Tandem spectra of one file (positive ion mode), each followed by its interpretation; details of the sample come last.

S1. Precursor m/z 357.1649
- (81.071 | 41) = C6H9+
- (84.081 | 56) = C5H10N+
- (86.097 | 106) = C5H12N+
- (105.070 | 59) = C8H9+
- (114.055 | 45) = C5H8NO2+
- (116.071 | 48) = C5H10NO2+
- (124.076 | 76) = C7H10NO+
- (126.055 | 43) = C6H8NO2+
- (130.086 | 32)
- (137.060 | 126) = C8H9O2+
- (150.055 | 93) = C8H8NO2+
- (154.050 | 391) = C7H8NO3+
- (154.086 | 63) = C8H12NO2+
- (170.081 | 610) = C8H12NO3+
- (175.076 | 37)
- (198.076 | 391) = C9H12NO4+
- (200.091 | 39)
- (226.072 | 33)
- (236.092 | 204) = C12H14NO4+
- (237.160 | 41) = C13H21N2O2+
- (239.141 | 39)
- (283.165 | 337) = C14H23N2O4+
- (285.145 | 259) = C13H21N2O5+
- (303.158 | 36)
- (311.160 | 392) = C15H23N2O5+
- (321.167 | 33)
- (329.171 | 999) = C15H25N2O6+
- (339.236 | 106)
-> Best ion formula, uncertain: C16H25N2O7+. Retention 4.6 min.

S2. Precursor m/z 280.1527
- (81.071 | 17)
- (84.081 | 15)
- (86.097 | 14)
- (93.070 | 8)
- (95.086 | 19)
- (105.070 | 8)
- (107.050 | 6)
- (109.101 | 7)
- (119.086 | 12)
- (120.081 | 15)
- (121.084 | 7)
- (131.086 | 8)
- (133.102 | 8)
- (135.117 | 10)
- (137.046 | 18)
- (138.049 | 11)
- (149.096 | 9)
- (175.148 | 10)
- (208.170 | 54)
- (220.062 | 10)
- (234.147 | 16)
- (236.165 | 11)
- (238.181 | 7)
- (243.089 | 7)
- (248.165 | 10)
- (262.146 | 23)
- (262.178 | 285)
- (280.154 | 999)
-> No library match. Formula: undetermined. Low-mass fragments fit 137.046 C5H5N4O+, 95.086 C7H11+, 84.081 C5H10N+, 81.071 C6H9+. Retention 5.4 min.

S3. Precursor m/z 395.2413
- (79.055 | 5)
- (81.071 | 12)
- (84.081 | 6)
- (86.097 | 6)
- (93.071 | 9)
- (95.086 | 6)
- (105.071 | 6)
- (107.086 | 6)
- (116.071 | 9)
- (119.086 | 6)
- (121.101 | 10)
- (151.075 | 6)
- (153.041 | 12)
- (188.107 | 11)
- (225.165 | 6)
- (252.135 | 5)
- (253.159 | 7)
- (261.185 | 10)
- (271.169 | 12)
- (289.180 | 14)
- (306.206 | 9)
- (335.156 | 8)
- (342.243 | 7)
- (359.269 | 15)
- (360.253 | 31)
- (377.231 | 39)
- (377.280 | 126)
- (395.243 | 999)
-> Best ion formula, uncertain: C20H36NaO6+. A better scan would help confirm this. Retention 5.1 min.

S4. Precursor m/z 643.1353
- (81.071 | 31)
- (84.045 | 37)
- (84.081 | 79) = C5H10N+
- (86.097 | 87) = C5H12N+
- (96.046 | 23)
- (110.072 | 51) = C5H8N3+
- (116.071 | 71) = C5H10NO2+
- (120.081 | 43) = C8H10N+
- (126.152 | 23)
- (136.077 | 25)
- (137.060 | 28)
- (148.075 | 36)
- (156.076 | 32)
- (162.055 | 25)
- (166.087 | 35)
- (167.070 | 28)
- (213.124 | 33)
- (219.049 | 22)
- (223.123 | 26)
- (270.148 | 33)
- (287.176 | 37)
- (330.771 | 25)
- (333.063 | 999)
- (341.147 | 112)
- (357.378 | 23)
- (403.858 | 23)
-> Likely Sulfadimethoxine, COc1cc(NS(=O)(=O)c2ccc(N)cc2)nc(OC)n1 (C12H14N4O4S, [2M+Na]+). Class: Benzene and substituted derivatives. Another ion of the same compound would help confirm this. Retention 5.2 min.

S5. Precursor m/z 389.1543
- (84.081 | 336) = C5H10N+
- (86.097 | 612) = C5H12N+
- (116.071 | 202) = C5H10NO2+
- (130.086 | 96) = C6H12NO2+
- (159.092 | 106) = C10H11N2+
- (166.050 | 115) = C8H8NO3+
- (169.061 | 93) = C7H9N2O3+
- (178.050 | 214) = C9H8NO3+
- (187.087 | 95) = C11H11N2O+
- (194.045 | 341) = C9H8NO4+
- (195.040 | 119) = C8H7N2O4+
- (196.060 | 243) = C9H10NO4+
- (211.071 | 199) = C9H11N2O4+
- (212.055 | 659) = C9H10NO5+
- (214.071 | 181) = C9H12NO5+
- (221.055 | 98)
- (229.082 | 234) = C9H13N2O5+
- (230.066 | 133) = C9H12NO6+
- (239.066 | 90) = C10H11N2O5+
- (240.050 | 109) = C10H10NO6+
- (246.125 | 77)
- (257.077 | 999) = C10H13N2O6+
- (258.062 | 150) = C10H12NO7+
- (272.176 | 122)
- (299.124 | 183) = C13H19N2O6+
- (325.140 | 104) = C15H21N2O6+
- (343.122 | 115)
- (343.151 | 248) = C15H23N2O7+
-> Best ion formula, uncertain: C16H25N2O9+. Retention 3.7 min.

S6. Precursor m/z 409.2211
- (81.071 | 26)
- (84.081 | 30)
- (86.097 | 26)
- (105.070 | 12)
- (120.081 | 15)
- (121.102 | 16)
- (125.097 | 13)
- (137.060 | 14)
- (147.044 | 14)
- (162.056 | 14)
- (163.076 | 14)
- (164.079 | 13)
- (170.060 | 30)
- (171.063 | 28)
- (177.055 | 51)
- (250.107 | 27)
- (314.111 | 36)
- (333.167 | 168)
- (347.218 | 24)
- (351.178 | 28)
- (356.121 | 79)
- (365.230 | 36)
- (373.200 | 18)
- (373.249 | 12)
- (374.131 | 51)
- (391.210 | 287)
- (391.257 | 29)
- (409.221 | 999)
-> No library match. Formula: undetermined. Losses from the precursor: H2O to 391.210. Low-mass fragments fit 121.102 C9H13+, 120.081 C8H10N+, 86.097 C5H12N+, 84.081 C5H10N+, 81.071 C6H9+. Retention 5.5 min.

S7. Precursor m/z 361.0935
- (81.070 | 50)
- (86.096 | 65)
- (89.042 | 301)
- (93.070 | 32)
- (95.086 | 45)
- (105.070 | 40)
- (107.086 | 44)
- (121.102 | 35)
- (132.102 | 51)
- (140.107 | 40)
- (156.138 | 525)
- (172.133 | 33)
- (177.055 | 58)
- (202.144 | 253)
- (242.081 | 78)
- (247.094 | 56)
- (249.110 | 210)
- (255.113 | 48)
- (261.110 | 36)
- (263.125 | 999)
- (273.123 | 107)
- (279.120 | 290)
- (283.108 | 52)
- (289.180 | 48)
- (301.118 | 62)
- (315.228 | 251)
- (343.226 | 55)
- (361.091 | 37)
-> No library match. Formula: undetermined. Low-mass fragments fit 156.138 C9H18NO+, 132.102 C6H14NO2+, 86.096 C5H12N+, 81.070 C6H9+. Retention 4.8 min.

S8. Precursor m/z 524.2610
- (84.082 | 21)
- (86.097 | 45) = C5H12N+
- (110.072 | 20)
- (116.071 | 24)
- (120.081 | 31)
- (148.004 | 999)
- (211.145 | 25)
- (239.139 | 26)
- (269.149 | 22)
- (291.195 | 28)
- (297.145 | 32)
- (303.192 | 36)
- (315.155 | 40)
- (331.185 | 23)
- (359.182 | 33)
- (381.240 | 77) = C20H33N2O5+
- (399.251 | 93) = C20H35N2O6+
- (470.233 | 54)
- (488.245 | 126)
- (506.254 | 361)
- (524.262 | 240) = precursor
-> Best ion formula, uncertain: C25H38N3O9+. Another ion of the same compound would help confirm this. Retention 4.8 min.

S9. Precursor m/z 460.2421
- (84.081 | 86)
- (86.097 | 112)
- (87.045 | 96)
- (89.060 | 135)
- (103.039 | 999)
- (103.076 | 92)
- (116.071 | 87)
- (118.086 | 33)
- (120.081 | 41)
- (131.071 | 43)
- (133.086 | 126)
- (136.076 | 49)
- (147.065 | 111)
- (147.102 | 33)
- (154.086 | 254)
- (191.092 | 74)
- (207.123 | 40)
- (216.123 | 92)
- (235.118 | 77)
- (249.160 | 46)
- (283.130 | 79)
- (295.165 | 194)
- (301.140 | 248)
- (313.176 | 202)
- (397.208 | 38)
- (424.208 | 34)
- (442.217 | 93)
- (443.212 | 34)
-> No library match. Formula: undetermined. Low-mass fragments fit 154.086 C8H12NO2+, 133.086 C6H13O3+, 116.071 C5H10NO2+, 103.076 C5H11O2+, 103.039 C4H7O3+, 89.060 C4H9O2+, 87.045 C4H7O2+, 86.097 C5H12N+, 84.081 C5H10N+. Retention 3.7 min.

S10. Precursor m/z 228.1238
- (84.045 | 55) = C4H6NO+
- (102.055 | 72) = C4H8NO2+
- (105.071 | 18)
- (112.040 | 659) = C5H6NO2+
- (113.024 | 30)
- (126.055 | 91) = C6H8NO2+
- (130.050 | 113) = C5H8NO3+
- (140.035 | 29)
- (154.123 | 42) = C9H16NO+
- (158.045 | 886) = C6H8NO4+
- (158.118 | 24)
- (172.133 | 120) = C9H18NO2+
- (182.118 | 125) = C10H16NO2+
- (200.128 | 156) = C10H18NO3+
- (210.111 | 34)
- (228.123 | 999) = precursor
-> Best ion formula, uncertain: C11H18NO4+. Class: Carboxylic acids and derivatives. Retention 4.3 min.

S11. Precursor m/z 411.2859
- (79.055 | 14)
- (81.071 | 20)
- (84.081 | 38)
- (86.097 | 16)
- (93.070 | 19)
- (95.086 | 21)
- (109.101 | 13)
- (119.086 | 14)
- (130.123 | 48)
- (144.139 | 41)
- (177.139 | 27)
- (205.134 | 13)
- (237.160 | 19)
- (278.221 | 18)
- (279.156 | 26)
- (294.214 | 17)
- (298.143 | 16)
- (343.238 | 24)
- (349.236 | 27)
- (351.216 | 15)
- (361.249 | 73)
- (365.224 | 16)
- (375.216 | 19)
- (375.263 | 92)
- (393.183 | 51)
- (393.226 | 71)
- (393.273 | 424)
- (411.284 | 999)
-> Best ion formula, uncertain: C22H39N2O5+. Retention 5.7 min.

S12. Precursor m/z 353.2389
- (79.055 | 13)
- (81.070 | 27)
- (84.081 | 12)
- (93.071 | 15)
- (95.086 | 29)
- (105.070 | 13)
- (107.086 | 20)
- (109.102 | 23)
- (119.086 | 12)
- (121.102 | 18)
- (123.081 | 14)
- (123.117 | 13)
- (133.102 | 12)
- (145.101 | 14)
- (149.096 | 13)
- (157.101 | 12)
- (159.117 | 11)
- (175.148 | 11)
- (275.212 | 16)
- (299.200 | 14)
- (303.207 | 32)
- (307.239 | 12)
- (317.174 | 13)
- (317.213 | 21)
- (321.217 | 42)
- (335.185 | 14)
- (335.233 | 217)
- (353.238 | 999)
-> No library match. Formula: undetermined. Low-mass fragments fit 145.101 C11H13+, 133.102 C10H13+, 123.117 C9H15+, 123.081 C8H11O+, 121.102 C9H13+, 119.086 C9H11+, 109.102 C8H13+, 107.086 C8H11+, 105.070 C8H9+, 95.086 C7H11+, 93.071 C7H9+, 84.081 C5H10N+, 81.070 C6H9+, 79.055 C6H7+. Retention 5.6 min.

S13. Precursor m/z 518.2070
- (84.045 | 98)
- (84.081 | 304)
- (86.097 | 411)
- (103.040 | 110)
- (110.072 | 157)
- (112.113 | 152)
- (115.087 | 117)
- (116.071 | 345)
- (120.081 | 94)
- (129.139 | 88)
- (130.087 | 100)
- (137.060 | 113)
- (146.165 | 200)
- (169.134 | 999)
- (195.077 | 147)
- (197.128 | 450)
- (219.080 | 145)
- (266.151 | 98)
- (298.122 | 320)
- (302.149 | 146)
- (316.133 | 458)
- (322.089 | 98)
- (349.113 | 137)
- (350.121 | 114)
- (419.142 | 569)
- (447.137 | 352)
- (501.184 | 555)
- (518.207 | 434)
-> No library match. Formula candidates: C27H33N3NaO4S+ 0.13. Low-mass fragments fit 146.165 C7H20N3+, 130.087 C6H12NO2+, 129.139 C7H17N2+, 120.081 C8H10N+, 116.071 C5H10NO2+, 115.087 C5H11N2O+, 112.113 C7H14N+, 103.040 C4H7O3+, 86.097 C5H12N+, 84.081 C5H10N+, 84.045 C4H6NO+. Possible markers: 86.097 (leucine or isoleucine immonium), 84.081 (lysine or pipecolate immonium). Retention 3.8 min.

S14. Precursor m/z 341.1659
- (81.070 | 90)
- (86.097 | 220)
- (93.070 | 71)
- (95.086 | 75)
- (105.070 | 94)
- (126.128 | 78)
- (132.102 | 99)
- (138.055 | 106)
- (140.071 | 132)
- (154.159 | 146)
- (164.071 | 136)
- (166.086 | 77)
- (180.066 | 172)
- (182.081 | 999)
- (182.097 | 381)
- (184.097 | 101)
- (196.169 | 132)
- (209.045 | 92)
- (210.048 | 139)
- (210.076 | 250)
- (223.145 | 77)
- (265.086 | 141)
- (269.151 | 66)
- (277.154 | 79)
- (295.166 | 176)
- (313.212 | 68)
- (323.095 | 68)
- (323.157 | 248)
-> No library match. Formula: undetermined. Low-mass fragments fit 154.159 C10H20N+, 140.071 C7H10NO2+, 138.055 C7H8NO2+, 132.102 C6H14NO2+, 126.128 C8H16N+, 105.070 C8H9+, 95.086 C7H11+, 93.070 C7H9+, 86.097 C5H12N+, 81.070 C6H9+. Possible markers: 86.097 (leucine or isoleucine immonium). Retention 5.5 min.

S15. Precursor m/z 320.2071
- (78.038 | 81)
- (84.045 | 66) = C4H6NO+
- (125.096 | 61) = C8H13O+
- (132.066 | 109) = C5H10NO3+
- (158.027 | 70)
- (189.091 | 60) = C12H13O2+
- (189.113 | 56) = C9H17O4+
- (207.101 | 55) = C12H15O3+
- (210.149 | 174) = C12H20NO2+
- (211.133 | 75) = C12H19O3+
- (225.112 | 395) = C12H17O4+
- (228.159 | 104) = C12H22NO3+
- (229.089 | 999)
- (234.149 | 71) = C14H20NO2+
- (238.180 | 55) = C14H24NO2+
- (239.074 | 95)
- (242.175 | 309) = C13H24NO3+
- (252.160 | 120) = C14H22NO3+
- (257.085 | 215)
- (258.206 | 144) = C14H28NO3+
- (260.186 | 493) = C13H26NO4+
- (266.175 | 382) = C15H24NO3+
- (270.170 | 69) = C14H24NO4+
- (275.095 | 184)
- (284.133 | 75)
- (284.186 | 180) = C15H26NO4+
- (302.197 | 948) = C15H28NO5+
- (320.206 | 689) = precursor
-> Best ion formula, uncertain: C15H30NO6+. Retention 4.1 min.

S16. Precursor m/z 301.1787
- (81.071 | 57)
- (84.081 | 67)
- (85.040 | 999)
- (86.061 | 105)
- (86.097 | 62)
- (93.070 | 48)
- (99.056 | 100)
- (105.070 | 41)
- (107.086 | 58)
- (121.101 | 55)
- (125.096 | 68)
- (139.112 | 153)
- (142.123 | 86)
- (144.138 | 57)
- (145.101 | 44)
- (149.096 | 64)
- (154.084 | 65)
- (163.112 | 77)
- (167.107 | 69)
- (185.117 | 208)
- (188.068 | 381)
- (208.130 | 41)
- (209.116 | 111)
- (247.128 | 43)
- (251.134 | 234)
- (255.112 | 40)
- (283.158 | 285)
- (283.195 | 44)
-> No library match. Formula: undetermined. Low-mass fragments fit 149.096 C10H13O+, 144.138 C8H18NO+, 142.123 C8H16NO+, 139.112 C9H15O+, 125.096 C8H13O+, 121.101 C9H13+, 107.086 C8H11+, 99.056 C4H7N2O+, 86.097 C5H12N+, 86.061 C4H8NO+, 85.040 C3H5N2O+, 84.081 C5H10N+, 81.071 C6H9+. Retention 4.5 min.

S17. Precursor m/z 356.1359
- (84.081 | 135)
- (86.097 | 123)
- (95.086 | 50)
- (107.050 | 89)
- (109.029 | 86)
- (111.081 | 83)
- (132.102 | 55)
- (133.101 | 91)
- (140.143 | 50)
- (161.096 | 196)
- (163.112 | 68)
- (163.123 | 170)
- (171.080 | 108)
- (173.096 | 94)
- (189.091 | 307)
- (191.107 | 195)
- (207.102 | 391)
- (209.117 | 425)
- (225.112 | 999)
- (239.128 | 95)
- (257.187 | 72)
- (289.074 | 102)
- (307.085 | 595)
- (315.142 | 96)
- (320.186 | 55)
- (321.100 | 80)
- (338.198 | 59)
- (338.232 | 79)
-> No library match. Formula candidates: C13H26NO8S+ 0.09. Low-mass fragments fit 163.123 C10H15N2+, 133.101 C10H13+, 132.102 C6H14NO2+, 111.081 C7H11O+, 109.029 C6H5O2+, 107.050 C7H7O+, 95.086 C7H11+, 86.097 C5H12N+, 84.081 C5H10N+. Retention 4.8 min.

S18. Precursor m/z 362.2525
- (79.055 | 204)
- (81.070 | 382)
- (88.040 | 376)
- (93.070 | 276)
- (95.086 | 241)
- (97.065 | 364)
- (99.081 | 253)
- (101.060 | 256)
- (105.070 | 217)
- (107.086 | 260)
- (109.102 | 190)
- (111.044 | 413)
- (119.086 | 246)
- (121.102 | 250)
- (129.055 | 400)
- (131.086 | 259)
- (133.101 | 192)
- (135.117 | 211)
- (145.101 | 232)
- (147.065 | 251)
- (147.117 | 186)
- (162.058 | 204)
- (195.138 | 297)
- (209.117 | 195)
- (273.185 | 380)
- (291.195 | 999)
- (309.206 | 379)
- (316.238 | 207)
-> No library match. Formula candidates: C18H36NO6+ 0.85. Top candidate: [M+H]+ of C18H35NO6. Assuming C18H36NO6+: fragments: 309.206 C18H29O4+, 291.195 C18H27O3+, 273.185 C18H25O2+, 195.138 C12H19O2+, 147.117 C11H15+, 147.065 C6H11O4+, 145.101 C11H13+, 135.117 C10H15+, 133.101 C10H13+, 131.086 C10H11+, 129.055 C6H9O3+, 121.102 C9H13+, 119.086 C9H11+, 111.044 C6H7O2+, 109.102 C8H13+, 107.086 C8H11+, 105.070 C8H9+, 101.060 C5H9O2+, 99.081 C6H11O+, 97.065 C6H9O+, 95.086 C7H11+, 93.070 C7H9+, 88.040 C3H6NO2+, 81.070 C6H9+, 79.055 C6H7+. Retention 5.3 min.

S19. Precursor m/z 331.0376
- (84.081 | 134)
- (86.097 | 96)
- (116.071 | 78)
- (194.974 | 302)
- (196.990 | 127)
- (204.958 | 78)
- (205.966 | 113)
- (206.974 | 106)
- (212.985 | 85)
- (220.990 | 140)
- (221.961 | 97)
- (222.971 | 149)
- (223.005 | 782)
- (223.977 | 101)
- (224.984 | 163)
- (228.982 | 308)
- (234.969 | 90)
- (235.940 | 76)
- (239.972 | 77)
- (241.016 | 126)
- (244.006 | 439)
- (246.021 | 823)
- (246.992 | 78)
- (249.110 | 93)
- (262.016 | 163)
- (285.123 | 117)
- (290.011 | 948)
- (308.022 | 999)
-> Probably not a sample metabolite as such: iron adduct ion, FeC14H15N2O4+. Retention 4.0 min.

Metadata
Organism: Mus musculus
Acquired on: Q Exactive
Study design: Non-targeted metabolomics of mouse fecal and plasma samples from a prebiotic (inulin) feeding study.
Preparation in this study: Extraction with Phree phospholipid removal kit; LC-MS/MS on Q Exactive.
Treatment: inulin prebiotic
Extract: Phree phospholipid removal kit
Material: feces
Title: Plasma and Fecal Samples
